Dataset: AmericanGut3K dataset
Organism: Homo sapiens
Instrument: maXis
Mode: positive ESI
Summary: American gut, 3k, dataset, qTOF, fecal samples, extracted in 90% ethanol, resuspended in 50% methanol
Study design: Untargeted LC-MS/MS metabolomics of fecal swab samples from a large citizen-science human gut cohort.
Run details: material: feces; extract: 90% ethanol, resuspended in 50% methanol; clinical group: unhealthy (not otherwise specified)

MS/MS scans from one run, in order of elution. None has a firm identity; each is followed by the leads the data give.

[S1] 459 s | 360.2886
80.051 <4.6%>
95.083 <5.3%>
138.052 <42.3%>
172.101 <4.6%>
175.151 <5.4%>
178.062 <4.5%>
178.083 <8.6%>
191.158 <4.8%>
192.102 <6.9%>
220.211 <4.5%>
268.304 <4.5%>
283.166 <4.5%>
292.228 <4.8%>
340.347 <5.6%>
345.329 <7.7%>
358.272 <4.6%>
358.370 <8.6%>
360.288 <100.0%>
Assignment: Tentative composition C23H38NO2+. This scan alone may not settle the call.

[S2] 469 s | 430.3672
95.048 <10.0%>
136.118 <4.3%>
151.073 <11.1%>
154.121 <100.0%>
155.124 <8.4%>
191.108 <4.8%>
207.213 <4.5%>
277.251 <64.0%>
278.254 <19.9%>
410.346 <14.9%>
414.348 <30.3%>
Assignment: Tentative formulas, best first: C28H48NO2+ 0.96. Top candidate: [M+H]+ of C28H47NO2. If C28H48NO2+: fragment formulas: 277.251 C19H33O+, 154.121 C9H16NO+, 95.048 C6H7O+.

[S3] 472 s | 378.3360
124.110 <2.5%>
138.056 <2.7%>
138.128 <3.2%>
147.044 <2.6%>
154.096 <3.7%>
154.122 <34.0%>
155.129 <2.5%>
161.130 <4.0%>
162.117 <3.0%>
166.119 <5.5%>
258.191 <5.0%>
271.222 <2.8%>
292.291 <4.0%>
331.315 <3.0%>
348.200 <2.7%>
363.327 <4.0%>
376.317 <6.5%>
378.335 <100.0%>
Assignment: Tentative composition C24H44NO2+. Confidence 0.87.
Annotated peaks: 378.335 C24H44NO2+ precursor; 154.122 C9H16NO+; 138.128 C9H16N+; 124.110 C8H14N+

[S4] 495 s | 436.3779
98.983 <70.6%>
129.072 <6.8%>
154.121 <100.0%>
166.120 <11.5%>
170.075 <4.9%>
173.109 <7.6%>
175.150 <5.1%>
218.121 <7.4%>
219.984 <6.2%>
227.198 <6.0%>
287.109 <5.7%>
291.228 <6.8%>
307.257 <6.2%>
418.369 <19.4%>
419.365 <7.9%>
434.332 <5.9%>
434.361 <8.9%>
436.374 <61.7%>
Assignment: The ion is C27H50NO3+.

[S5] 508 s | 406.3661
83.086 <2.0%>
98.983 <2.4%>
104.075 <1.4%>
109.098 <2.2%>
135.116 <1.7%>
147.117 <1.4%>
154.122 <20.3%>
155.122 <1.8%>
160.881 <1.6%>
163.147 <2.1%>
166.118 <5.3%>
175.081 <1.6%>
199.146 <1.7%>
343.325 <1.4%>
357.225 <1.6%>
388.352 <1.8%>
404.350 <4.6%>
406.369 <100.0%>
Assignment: Tentative formulas, best first: C26H48NO2+ 0.92. Top candidate: [M+H]+ of C26H47NO2. If C26H48NO2+: peaks explained: 388.352 C26H46NO+, 199.146 C15H19+, 163.147 C12H19+, 154.122 C9H16NO+, 147.117 C11H15+, 135.116 C10H15+, 83.086 C6H11+.

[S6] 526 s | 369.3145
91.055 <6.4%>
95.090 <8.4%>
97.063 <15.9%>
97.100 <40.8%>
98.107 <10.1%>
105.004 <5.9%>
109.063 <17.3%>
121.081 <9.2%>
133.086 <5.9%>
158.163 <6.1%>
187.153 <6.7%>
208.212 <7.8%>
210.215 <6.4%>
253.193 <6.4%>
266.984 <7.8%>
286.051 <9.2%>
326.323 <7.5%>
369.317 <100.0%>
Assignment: Tentative formulas, best first: C26H41O+ 0.53. If C26H41O+: fragment formulas: 253.193 C19H25+, 109.063 C7H9O+, 97.100 C7H13+, 97.063 C6H9O+.

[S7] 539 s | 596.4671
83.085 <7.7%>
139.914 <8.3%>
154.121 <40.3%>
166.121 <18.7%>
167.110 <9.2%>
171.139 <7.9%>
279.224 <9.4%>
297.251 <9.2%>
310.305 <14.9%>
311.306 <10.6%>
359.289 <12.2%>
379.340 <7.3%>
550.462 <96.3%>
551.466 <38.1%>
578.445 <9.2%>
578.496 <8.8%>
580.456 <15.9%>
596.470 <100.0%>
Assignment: Precursor loses CH2O2 to 550.462. Low-mass fragments fit 83.085 C6H11+.

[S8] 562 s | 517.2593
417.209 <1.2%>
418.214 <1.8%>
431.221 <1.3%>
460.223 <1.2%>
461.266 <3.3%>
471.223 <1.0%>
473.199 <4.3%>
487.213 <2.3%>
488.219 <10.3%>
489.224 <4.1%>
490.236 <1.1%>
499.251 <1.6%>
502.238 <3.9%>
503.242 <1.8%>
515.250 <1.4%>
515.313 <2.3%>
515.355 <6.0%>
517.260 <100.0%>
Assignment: Tentative composition C33H33N4O2+. Confidence 0.69.
Possible structures for C33H32N4O2 [M+H]+ (probability): C=CC1=C(C)c2cc3[nH]c4c5c6[nH]c(cc7nc(cc1n2)C(C)=C7CC)c(C)c6C(=O)C5=C(O)CCC4C3C (0.29); C=Cc1c(C)c2cc3nc4c5c6[nH]c(cc7nc(cc1[nH]2)C(C)=C7CC)c(C)c6C(=O)C5=C(O)CCC4C3C (0.13); C=Cc1c(C)c2cc3nc4c5c6[nH]c(cc7nc(cc1[nH]2)C(C)C7CC)c(C)c6C(=O)C5=C(O)C=CC4C3C (in silico) (0.03); other (0.55)
Annotated peaks: 517.260 C33H33N4O2+ precursor; 490.236 C31H30N4O2+•; 488.219 C31H28N4O2+•; 487.213 C31H27N4O2+ (C2H6 lost); 461.266 C31H33N4+ (C2O2 lost); 460.223 C32H30NO2+ (CH3N3 lost); 431.221 C29H27N4+ (C4H6O2 lost); 418.214 C30H28NO+ (C3H5N3O lost); 417.209 C30H27NO+•
